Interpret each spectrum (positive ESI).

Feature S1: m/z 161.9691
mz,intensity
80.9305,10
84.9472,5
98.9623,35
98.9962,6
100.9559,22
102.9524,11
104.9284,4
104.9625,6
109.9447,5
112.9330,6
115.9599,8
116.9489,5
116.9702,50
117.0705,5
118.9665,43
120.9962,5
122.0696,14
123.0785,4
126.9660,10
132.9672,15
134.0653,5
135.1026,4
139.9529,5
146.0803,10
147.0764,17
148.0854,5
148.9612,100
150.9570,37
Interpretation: Likely inorganic or metal-containing ion. RT 12.2 min.

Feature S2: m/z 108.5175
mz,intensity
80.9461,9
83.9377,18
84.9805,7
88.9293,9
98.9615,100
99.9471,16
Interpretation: Likely inorganic or metal-containing ion. RT 12.2 min.

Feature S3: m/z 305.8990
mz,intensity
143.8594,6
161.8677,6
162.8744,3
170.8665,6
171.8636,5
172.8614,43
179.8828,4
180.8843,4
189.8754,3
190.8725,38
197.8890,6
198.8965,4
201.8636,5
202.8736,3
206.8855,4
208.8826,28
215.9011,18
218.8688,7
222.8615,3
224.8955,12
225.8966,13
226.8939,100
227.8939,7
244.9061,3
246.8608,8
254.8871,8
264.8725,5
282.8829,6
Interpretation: Likely inorganic or metal-containing ion. RT 12.3 min.

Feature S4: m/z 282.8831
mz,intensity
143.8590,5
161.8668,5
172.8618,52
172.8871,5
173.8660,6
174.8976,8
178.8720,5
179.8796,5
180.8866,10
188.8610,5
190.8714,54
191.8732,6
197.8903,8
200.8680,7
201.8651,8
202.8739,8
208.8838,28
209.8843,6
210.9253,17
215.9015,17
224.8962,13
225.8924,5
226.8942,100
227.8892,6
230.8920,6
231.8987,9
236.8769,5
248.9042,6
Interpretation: Likely inorganic or metal-containing ion. RT 12.4 min.

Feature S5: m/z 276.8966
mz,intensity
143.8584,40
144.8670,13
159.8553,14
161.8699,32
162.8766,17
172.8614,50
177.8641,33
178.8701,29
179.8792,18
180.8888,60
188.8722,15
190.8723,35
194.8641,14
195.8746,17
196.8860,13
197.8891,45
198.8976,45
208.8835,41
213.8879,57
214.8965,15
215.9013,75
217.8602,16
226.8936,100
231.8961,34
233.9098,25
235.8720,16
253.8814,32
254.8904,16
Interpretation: Likely inorganic or metal-containing ion. RT 12.4 min.

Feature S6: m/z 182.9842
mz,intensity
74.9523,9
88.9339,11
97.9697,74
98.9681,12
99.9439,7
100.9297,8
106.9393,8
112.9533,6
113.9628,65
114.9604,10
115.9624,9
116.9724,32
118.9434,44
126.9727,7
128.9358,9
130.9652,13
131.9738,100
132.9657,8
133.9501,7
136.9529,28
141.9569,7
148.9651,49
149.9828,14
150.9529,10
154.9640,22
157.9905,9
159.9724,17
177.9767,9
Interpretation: Likely inorganic or metal-containing ion. RT 12.4 min.

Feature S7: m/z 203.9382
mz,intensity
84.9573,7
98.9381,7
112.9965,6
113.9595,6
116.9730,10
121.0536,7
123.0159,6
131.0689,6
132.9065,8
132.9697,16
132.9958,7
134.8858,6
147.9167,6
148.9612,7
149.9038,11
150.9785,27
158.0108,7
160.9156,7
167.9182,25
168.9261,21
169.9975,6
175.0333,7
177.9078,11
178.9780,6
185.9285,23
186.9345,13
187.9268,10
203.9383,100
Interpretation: Likely inorganic or metal-containing ion. RT 12.5 min.

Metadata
Mass spectrometer: maXis
Study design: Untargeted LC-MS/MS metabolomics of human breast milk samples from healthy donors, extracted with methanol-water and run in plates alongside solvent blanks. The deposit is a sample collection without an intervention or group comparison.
Method: positive ESI, C18 RP-UPLC, maXis Impact, methanol blank
Run type: blank
Accession: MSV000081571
